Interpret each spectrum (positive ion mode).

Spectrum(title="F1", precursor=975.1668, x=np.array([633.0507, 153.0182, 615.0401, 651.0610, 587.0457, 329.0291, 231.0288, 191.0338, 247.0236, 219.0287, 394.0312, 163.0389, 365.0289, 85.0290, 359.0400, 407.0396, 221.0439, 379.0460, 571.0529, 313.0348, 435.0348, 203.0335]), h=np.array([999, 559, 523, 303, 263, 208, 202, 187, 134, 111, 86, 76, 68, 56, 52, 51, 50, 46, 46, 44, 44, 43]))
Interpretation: Best ion formula, uncertain: C42H39O27+. Confidence 0.55. Collision energy 27.5.
Fragment ions: 651.0610: C30H19O17+; 633.0507: C30H17O16+; 587.0457: C29H15O14+; 407.0396: C21H11O9+; 379.0460: C20H11O8+; 359.0400: C17H11O9+; 329.0291: C16H9O8+; 313.0348: C16H9O7+; 247.0236: C12H7O6+; 231.0288: C12H7O5+; 221.0439: C11H9O5+; 219.0287: C11H7O5+; 203.0335: C11H7O4+; 191.0338: C10H7O4+; 163.0389: C9H7O3+; 153.0182: C7H5O4+; 85.0290: C4H5O2+

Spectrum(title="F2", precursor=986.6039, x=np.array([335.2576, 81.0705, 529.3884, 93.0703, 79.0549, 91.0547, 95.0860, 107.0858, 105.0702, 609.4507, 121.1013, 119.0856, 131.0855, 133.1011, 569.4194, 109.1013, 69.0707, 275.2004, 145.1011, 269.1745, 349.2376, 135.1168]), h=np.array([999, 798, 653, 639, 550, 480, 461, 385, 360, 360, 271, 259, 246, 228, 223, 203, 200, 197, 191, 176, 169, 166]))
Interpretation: Fragments with one fitting formula: 145.1011 C11H13+, 135.1168 C10H15+, 133.1011 C10H13+, 131.0855 C10H11+, 121.1013 C9H13+, 119.0856 C9H11+, 109.1013 C8H13+, 107.0858 C8H11+, 105.0702 C8H9+, 95.0860 C7H11+, 93.0703 C7H9+, 91.0547 C7H7+. Often a marker: 91.0547 (benzyl or tropylium); isomers are possible. Collision energy 27.5.

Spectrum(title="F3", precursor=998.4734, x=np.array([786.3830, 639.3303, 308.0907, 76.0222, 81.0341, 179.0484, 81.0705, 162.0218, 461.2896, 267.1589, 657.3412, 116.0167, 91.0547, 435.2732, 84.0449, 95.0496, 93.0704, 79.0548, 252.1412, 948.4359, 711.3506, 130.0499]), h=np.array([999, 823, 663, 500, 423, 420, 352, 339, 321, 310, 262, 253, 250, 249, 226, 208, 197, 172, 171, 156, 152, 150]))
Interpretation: Fragments with one fitting formula: 130.0499 C5H8NO3+, 95.0496 C6H7O+, 93.0704 C7H9+, 91.0547 C7H7+, 84.0449 C4H6NO+. Often a marker: 91.0547 (benzyl or tropylium), 84.0449 (glutamate or glutamine fragment); isomers are possible. Collision energy 27.5.

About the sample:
Study organism: Morella rubra
Acquired on: Q Exactive
Project: Reference metabolome of Morella rubra, several tissues, redundant spectra removed
